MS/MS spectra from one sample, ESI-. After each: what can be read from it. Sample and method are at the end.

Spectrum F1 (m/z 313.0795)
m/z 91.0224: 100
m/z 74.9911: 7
Candidate ion formulas, none certain: C11H21O6S2- (score 0.65, explains 64%). Top candidate: [M-H]- of C11H22O6S2. Under C11H21O6S2-: peaks explained: 91.0224 C3H7OS-, 74.9911 C2H3OS-. RT 439 s. CE 30.

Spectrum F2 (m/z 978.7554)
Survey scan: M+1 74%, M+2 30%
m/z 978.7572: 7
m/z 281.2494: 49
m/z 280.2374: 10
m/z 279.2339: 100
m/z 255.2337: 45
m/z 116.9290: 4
Ion C57H105NO9P-, likely [M-H]- of C57H106NO9P; structure open. Likely class: Glycerophospholipids. Estimated probability 0.99. RT 441 s. CE 30.
Fragment ions: m/z 255.2337 C16H31O2-; m/z 279.2339 C18H31O2-; m/z 281.2494 C18H33O2-; m/z 978.7572 precursor
Structure candidates for C57H106NO9P [M-H]-, most likely first: CCCCCC=CCC=CCCCCCCCC(=O)OC(COC(=O)CCCCCCCCCCCCCCC)COP(=O)(O)OCCNC(=O)CCCCCCCCCC=CCCCCCC, p=0.19; none of these, p=0.81

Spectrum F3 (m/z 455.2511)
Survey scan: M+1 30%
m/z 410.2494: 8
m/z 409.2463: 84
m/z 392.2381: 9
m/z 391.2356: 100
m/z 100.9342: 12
Neutral losses: CH2O2 to 409.2463, CH2O2 + H2O to 391.2356. RT 441 s. CE 30.

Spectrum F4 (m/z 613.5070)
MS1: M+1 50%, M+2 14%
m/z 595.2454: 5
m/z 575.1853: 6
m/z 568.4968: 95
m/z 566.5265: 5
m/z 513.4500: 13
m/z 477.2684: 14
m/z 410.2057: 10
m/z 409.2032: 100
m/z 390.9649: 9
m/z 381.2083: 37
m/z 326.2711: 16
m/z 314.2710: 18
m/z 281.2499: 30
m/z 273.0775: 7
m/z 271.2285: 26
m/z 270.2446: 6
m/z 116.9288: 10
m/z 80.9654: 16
Ion formula probably C36H69O7-. This scan alone may not settle the call. RT 442 s. CE 30.

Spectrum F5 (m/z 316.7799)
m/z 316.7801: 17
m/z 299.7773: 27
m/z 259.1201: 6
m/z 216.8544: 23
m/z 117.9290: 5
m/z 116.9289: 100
Likely inorganic or metal-containing ion. Estimated probability 0.80. RT 442 s. CE 30.

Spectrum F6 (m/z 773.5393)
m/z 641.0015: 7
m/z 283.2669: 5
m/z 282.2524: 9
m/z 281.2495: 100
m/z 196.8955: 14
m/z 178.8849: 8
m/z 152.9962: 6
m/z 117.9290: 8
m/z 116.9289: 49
Ion formula probably C42H78O10P-. Another ion of the same compound would help confirm this. Estimated probability 0.65. The spectrum may be mixed. RT 442 s. CE 30.
Fragment ions: m/z 152.9962 C3H6O5P-; m/z 281.2495 C18H33O2-

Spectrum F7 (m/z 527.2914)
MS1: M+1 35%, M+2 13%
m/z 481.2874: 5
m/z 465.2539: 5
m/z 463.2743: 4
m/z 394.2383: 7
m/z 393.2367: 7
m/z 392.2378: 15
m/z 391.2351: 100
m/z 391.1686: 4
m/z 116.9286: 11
Candidate ion formulas, none certain: C25H43N4O6S- (score 0.24, explains 80%). RT 443 s. CE 30.

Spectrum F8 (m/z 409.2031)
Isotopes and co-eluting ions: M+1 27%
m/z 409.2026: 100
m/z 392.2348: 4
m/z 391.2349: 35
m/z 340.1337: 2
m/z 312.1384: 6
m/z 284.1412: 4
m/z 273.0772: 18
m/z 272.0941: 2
Ion formula probably C25H29O5-. RT 443 s. CE 30.

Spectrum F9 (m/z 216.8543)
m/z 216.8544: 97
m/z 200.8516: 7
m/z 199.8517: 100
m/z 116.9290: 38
Likely inorganic or metal-containing ion. Estimated probability 0.80. RT 443 s. CE 30.

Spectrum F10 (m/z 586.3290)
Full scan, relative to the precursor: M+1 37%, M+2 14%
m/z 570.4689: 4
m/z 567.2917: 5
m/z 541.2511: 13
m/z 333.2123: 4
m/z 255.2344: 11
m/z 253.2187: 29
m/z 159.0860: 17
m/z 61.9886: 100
No confident match or formula. RT 444 s. CE 30.

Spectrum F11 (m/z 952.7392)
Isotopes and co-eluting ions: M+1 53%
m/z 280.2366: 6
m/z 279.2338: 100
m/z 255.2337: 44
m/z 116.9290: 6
Ion C55H103NO9P-, likely [M-H]- of C55H104NO9P; structure open. Likely class: Glycerophospholipids. Estimated probability 0.99. RT 444 s. CE 30.
Fragment ions: m/z 255.2337 C16H31O2-; m/z 279.2338 C18H31O2-
Structure candidates for C55H104NO9P [M-H]-, most likely first: CCCCCC=CCC=CCCCCCCCC(=O)OC(COC(=O)CCCCCCCCCCCCCCC)COP(=O)(O)OCCNC(=O)CCCCCCCCCCCCCCC, p=0.30; CCCCCC=CCC=CCCCCCCCC(=O)OCC(COP(=O)(O)OCCNC(=O)CCCCCCCCCCCCCCC)OC(=O)CCCCCCCCCCCCCCC, p=0.25; none of these, p=0.45

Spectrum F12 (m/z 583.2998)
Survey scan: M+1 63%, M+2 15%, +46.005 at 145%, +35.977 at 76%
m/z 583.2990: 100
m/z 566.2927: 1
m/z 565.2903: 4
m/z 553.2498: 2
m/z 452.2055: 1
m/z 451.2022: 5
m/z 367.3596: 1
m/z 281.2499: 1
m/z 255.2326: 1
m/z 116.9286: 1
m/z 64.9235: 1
Candidate ion formulas, none certain: C26H47O14- (score 0.89, explains 78%). Top candidate: [M-H]- of C26H48O14. Under C26H47O14-: peaks explained: 565.2903 C26H45O13-, 553.2498 C24H41O14-, 451.2022 C16H35O14-, 281.2499 C18H33O2-, 255.2326 C16H31O2-. Neutral losses: H2O to 565.2903. RT 444 s. CE 30.

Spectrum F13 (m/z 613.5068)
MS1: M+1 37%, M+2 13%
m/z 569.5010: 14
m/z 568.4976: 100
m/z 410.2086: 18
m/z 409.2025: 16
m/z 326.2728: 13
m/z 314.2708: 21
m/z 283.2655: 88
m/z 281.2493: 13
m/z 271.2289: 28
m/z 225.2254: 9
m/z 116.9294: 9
Ion formula probably C36H69O7-. Much of the strong signal is not assigned to this ion. RT 444 s. CE 30.

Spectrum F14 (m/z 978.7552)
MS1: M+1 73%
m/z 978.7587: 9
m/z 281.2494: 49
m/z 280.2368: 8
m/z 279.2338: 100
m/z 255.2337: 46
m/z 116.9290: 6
Ion C57H105NO9P-, likely [M-H]- of C57H106NO9P; structure open. Likely class: Glycerophospholipids. Estimated probability 0.99. RT 446 s. CE 30.
Fragment ions: m/z 255.2337 C16H31O2-; m/z 279.2338 C18H31O2-; m/z 281.2494 C18H33O2-; m/z 978.7587 precursor
Structure candidates for C57H106NO9P [M-H]-, most likely first: CCCCCC=CCC=CCCCCCCCC(=O)OC(COC(=O)CCCCCCCCCCCCCCC)COP(=O)(O)OCCNC(=O)CCCCCCCCCC=CCCCCCC, p=0.19; none of these, p=0.81

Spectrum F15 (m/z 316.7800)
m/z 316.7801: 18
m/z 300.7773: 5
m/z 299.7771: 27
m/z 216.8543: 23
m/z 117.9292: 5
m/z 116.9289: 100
Likely inorganic or metal-containing ion. Estimated probability 0.80. RT 446 s. CE 30.

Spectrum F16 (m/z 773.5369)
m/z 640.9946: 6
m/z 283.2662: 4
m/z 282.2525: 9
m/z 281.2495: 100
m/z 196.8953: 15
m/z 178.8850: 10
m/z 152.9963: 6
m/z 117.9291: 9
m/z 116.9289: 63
Ion formula probably C42H78O10P-. Likely class: Glycerophospholipids. Another ion of the same compound would help confirm this. Estimated probability 0.90. The spectrum may be mixed. RT 446 s. CE 30.
Fragment ions: m/z 152.9963 C3H6O5P-; m/z 281.2495 C18H33O2-; m/z 283.2662 C18H35O2-

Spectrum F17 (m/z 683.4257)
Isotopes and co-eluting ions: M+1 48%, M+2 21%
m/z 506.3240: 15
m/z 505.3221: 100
Candidate ion formulas, none certain: C34H59N4O10- (score 0.22, explains 90%). RT 447 s. CE 30.

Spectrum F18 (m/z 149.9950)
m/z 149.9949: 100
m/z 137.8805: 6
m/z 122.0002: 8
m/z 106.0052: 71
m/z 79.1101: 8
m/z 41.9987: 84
Ion C5N3O3-, likely [M-H]- of C5HN3O3; structure open. RT 447 s. CE 30.

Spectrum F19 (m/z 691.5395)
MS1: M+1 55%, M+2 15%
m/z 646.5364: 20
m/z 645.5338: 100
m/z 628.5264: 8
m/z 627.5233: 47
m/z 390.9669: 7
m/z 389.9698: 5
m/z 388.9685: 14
Likely inorganic or metal-containing ion. Estimated probability 0.80. RT 448 s. CE 30.

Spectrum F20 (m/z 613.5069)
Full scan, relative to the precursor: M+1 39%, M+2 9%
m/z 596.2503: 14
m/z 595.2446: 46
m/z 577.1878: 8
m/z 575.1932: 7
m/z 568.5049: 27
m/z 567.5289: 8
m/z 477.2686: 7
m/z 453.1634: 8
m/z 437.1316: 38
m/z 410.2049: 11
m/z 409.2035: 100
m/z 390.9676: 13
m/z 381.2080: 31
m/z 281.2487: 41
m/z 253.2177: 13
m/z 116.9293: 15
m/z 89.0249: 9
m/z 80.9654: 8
Ion formula probably C36H69O7-. This scan alone may not settle the call. RT 449 s. CE 30.

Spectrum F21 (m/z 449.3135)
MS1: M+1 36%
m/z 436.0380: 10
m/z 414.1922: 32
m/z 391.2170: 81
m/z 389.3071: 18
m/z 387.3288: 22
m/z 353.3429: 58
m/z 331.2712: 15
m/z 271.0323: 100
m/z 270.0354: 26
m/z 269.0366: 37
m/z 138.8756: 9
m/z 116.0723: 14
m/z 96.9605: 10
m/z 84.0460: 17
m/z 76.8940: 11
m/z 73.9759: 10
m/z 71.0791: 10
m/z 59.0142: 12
No confident match or formula. RT 449 s. CE 30.

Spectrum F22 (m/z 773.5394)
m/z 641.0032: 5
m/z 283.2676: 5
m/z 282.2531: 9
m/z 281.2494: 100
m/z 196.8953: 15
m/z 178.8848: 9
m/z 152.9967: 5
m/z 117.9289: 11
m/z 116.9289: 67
Ion formula probably C42H78O10P-. Another ion of the same compound would help confirm this. Estimated probability 0.68. The spectrum may be mixed. RT 450 s. CE 30.
Fragment ions: m/z 152.9967 C3H6O5P-; m/z 281.2494 C18H33O2-

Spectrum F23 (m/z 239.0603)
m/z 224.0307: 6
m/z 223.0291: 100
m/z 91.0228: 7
Candidate ion formulas, none certain: C8H15O6S- (score 0.64, explains 68%). Top candidate: [M-H]- of C8H16O6S. Under C8H15O6S-: assigned ions: 223.0291 C7H11O6S-, 91.0228 C3H7OS-. RT 450 s. CE 30.

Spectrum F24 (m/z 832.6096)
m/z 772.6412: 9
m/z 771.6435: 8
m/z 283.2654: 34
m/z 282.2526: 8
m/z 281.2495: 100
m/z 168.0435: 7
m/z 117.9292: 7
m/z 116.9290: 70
Ion C45H87NO10P-, likely [M+HCOO]- of C44H86NO8P; structure open. Estimated probability 0.85. The spectrum may be mixed. RT 450 s. CE 30.
Fragment ions: m/z 168.0435 C4H11NO4P-; m/z 281.2495 C18H33O2-; m/z 283.2654 C18H35O2-

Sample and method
Source: Acinetobacter johnsonii
Mass spectrometer: Thermo Orbitrap Exploris 120
Material: sterilized milk culture
Group: psychrophile
Strain: isolate F22
Treatment: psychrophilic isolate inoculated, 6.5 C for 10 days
Method: negative ion mode
Run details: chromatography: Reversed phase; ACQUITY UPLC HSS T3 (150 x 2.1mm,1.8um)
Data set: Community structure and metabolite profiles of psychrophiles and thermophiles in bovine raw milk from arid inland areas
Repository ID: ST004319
